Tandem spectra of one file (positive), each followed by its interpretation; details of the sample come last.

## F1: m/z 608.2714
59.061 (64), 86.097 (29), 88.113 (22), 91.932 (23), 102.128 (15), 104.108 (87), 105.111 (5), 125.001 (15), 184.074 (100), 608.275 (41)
Low-mass fragments fit 104.108 C5H14NO+, 102.128 C6H16N+, 88.113 C5H14N+, 86.097 C5H12N+, 59.061 C2H7N2+. Eluted at 2.5 min.

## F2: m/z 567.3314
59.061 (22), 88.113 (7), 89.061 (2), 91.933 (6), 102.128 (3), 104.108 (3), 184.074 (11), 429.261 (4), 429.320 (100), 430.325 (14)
Low-mass fragments fit 88.113 C5H14N+, 59.061 C2H7N2+. Eluted at 2.7 min.

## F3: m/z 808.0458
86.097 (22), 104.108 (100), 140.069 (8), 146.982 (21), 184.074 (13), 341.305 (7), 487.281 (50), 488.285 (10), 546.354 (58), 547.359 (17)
Low-mass fragments fit 104.108 C5H14NO+, 86.097 C5H12N+. Eluted at 4.9 min.

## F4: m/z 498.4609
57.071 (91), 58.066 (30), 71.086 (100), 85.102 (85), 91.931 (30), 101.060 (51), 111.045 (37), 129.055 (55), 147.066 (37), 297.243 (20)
Ion formula probably C31H61O4+. The selected precursor is its M+1 isotope peak. Confidence 0.88. Eluted at 13.4 min.

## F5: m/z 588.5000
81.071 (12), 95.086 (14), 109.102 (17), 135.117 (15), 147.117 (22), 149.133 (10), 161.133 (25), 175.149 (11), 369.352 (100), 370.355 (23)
Tentatively CCC(C)C(=O)OCCCCC(=O)OC1CCC2(C)C(=CCC3C2CCC2(C)C(C(C)CCCC(C)C)CCC32)C1 or a related isomer (C37H62O4, [M+NH4]+). Confidence 0.51. Eluted at 14.1 min.
Peaks: 81.071: C6H9+ | 95.086: C7H11+ | 109.102: C8H13+ | 135.117: C10H15+ | 147.117: C11H15+ | 149.133: C11H17+ | 161.133: C12H17+ | 175.149: C13H19+ | 369.352: C27H45+
Chance of each structure for C37H62O4 [M+NH4]+: 0.30 CC(C)CCCC(C)C1CCC2C3CC=C4CC(OC(=O)CCCCCCCCC(=O)O)CCC4(C)C3CCC12C | 0.08 CCC(C)C(=O)OCCCCC(=O)OC1CCC2(C)C(=CCC3C2CCC2(C)C(C(C)CCCC(C)C)CCC32)C1 | 0.05 COCC(=O)CC(CC(C)C)C(=O)OC1CCC2(C)C(=CCC3C2CCC2(C)C(C(C)CCCC(C)C)CCC32)C1 | 0.03 CCCCCCOC(=O)CCC(=O)OC1CCC2(C)C(=CCC3C2CCC2(C)C(C(C)CCCC(C)C)CCC32)C1 | 0.54 other

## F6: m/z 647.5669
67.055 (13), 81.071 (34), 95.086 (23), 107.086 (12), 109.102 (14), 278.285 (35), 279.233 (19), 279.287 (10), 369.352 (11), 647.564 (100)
Ion formula probably C41H75O5+. This scan alone may not settle the call. Confidence 0.62. Eluted at 15.2 min.
Peaks: 67.055: C5H7+ | 81.071: C6H9+ | 95.086: C7H11+ | 107.086: C8H11+ | 109.102: C8H13+ | 279.233: C18H31O2+ | 369.352: C27H45+ | 647.564: precursor

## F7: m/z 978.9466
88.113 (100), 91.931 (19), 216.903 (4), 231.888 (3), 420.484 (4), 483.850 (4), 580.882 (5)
Ion formula probably C62H124NO6+. Confidence 0.59. Eluted at 17.8 min.

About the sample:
Organism or sample type: Homo sapiens
MS platform: Q-Exactive
Preparation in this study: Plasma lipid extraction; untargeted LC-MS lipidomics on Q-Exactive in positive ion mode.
Clinical group: normal control
Method: positive mode LC-MS, Q-Exactive
Material: plasma
Study: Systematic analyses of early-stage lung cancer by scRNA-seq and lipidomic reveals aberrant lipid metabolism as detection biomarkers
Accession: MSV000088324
